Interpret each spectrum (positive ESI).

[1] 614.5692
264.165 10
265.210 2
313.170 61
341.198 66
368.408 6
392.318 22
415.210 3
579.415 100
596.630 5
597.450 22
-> Ion formula probably C37H76NO5+. A better scan would help confirm this. RT 24.0 min.

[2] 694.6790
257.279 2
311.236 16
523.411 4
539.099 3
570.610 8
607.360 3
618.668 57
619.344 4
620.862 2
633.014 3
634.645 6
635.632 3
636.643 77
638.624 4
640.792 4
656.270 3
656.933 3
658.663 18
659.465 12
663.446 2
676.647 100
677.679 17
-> Ranked ion formulas (unconfirmed): C43H88N3O3+, score 0.49. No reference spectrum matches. RT 24.7 min.

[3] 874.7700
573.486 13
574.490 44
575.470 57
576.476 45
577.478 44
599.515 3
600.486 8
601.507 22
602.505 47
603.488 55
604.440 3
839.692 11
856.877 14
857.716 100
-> Ion formula C55H102NO6+; adduct and structure open. What was isolated is the M+2 isotope of that ion. RT 27.0 min.

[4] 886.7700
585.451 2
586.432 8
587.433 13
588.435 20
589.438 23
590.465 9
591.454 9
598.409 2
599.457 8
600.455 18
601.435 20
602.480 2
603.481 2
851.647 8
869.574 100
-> Ion formula probably C56H102NO6+. What was isolated is the M+2 isotope of that ion. RT 26.9 min.

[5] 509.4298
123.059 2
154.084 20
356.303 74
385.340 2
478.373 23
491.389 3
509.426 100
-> Ranked ion formulas (unconfirmed): C30H57N2O4+, score 0.33. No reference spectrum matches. RT 6.4 min.

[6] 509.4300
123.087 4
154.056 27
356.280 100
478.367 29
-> Ranked ion formulas (unconfirmed): C30H57N2O4+, score 0.08. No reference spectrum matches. RT 1.1 min.

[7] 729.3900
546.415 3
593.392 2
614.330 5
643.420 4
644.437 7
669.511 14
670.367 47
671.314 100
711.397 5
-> Ranked ion formulas (unconfirmed): C37H58N2NaO11+, score 0.13. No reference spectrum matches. RT 8.7 min.

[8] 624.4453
133.086 3
141.017 7 C6H5O4+
142.942 2
143.082 2
159.843 2
165.091 100 C10H13O2+
254.818 3
310.691 3
415.196 3
421.969 2
431.387 19 C29H51O2+
552.252 3
605.452 7
606.455 7
607.456 3
-> Ion formula probably C35H62NO8+. A better scan would help confirm this. (p = 0.76). RT 9.7 min.
Chance of each structure for C35H58O8 [M+NH4]+: Cc1c(C)c2c(c(C)c1OC1OC(C(=O)O)C(O)C(O)C1O)CCC(C)(CCCC(C)CCCC(C)CCCC(C)C)O2 (in silico), p=10%; other, p=90%

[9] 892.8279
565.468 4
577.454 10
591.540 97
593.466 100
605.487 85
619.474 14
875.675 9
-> Ion formula probably C56H110NO6+. Much of the strong signal is not assigned to this ion. RT 28.5 min.

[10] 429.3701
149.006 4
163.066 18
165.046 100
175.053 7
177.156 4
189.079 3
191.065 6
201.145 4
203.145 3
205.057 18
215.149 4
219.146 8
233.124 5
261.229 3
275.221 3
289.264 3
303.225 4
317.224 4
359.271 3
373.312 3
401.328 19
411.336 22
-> Ion formula C29H49O2+; adduct and structure open. A better scan would help confirm this. Much of the strong signal is not assigned to this ion. RT 18.7 min.

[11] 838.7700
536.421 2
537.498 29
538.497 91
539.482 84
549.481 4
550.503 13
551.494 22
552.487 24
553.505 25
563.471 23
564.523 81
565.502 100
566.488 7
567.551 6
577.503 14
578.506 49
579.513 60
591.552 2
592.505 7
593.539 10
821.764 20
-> Ion formula probably C52H102NO6+. What was isolated is the M+2 isotope of that ion. RT 27.7 min.

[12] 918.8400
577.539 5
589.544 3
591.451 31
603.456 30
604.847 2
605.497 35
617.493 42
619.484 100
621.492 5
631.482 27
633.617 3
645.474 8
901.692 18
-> Ion formula probably C58H112NO6+. Much of the strong signal is not assigned to this ion. RT 28.5 min.

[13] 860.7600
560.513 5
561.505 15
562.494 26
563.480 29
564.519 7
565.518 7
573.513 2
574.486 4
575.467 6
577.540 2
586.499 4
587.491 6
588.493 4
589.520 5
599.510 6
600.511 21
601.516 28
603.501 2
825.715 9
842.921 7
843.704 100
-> Ion formula probably C54H100NO6+. What was isolated is the M+2 isotope of that ion. RT 26.8 min.

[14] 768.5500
183.999 3
626.596 11
627.528 100
708.487 22
709.506 15 C40H72NO7P+•
723.754 2
724.493 17 C40H71NO8P+ (loss of C3H8)
725.451 8
-> Likely the lipid PE 38:4 (C43H78NO8P, [M+H]+). (p = 0.87). RT 21.0 min.

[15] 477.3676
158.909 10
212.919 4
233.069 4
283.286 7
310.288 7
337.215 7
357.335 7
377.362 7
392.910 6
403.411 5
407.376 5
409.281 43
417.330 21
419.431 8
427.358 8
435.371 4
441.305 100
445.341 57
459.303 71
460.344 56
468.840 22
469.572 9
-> Ion formula probably C28H49N2O4+. Much of the strong signal is not assigned to this ion. RT 15.2 min.

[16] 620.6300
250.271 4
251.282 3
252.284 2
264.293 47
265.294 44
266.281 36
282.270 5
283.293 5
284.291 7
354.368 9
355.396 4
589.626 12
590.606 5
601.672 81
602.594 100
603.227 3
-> Ion formula C41H82NO2+; adduct and structure open. A better scan would help confirm this. Much of the strong signal is not assigned to this ion. RT 24.7 min.

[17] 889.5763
345.232 6
583.260 4
605.249 4
623.356 4
629.478 100 C39H65O6+
647.716 3
758.549 5
804.497 17
871.530 11
-> A weak lead: PI 38:3, C47H85O13P, [M+H]+. This ion alone may not settle the call. (p = 0.51). RT 17.6 min.

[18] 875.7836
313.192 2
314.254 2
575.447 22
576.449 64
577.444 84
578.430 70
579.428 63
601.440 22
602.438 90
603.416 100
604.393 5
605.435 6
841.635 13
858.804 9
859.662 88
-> Ion formula probably C55H104NO6+. What was isolated is the M+1 isotope of that ion. RT 27.6 min.

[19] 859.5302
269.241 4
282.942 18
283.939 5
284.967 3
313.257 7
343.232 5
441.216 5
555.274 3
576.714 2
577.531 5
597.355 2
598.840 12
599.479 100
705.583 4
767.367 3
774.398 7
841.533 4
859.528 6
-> Ion formula probably C50H76NaO10+. (p = 0.66). RT 14.8 min.

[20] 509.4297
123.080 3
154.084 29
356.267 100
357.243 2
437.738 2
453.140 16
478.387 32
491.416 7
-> Ranked ion formulas (unconfirmed): C30H57N2O4+, score 0.82. If right, neutral C30H56N2O4, [M+H]+. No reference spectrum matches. RT 4.7 min.

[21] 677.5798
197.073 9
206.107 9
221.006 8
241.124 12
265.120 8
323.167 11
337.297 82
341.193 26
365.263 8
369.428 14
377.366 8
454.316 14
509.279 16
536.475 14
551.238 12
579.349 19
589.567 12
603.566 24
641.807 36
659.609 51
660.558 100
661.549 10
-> Ion formula C41H77N2O5+; adduct and structure open. This ion alone may not settle the call. RT 22.3 min.

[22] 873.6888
95.085 2 C7H11+
109.101 1 C8H13+
121.101 2 C9H13+
135.117 1 C10H15+
237.221 1 C16H29O+
263.237 1 C18H31O+
301.214 1 C18H30NaO2+
571.471 10
572.475 3
573.487 9
574.490 2
593.453 14
594.457 3
595.469 10
596.473 3
597.487 8
598.490 2
599.503 2
619.469 12
620.473 3
621.484 3
873.693 100 C55H94NaO6+ (precursor)
-> Ion formula probably C55H94NaO6+. RT 26.1 min.

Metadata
Source: Homo sapiens
Mass spectrometer: LTQ Velos ETD
Method: LC-MS/MS lipidomics positive mode
Clinical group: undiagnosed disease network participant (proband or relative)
Material: blood plasma
Study: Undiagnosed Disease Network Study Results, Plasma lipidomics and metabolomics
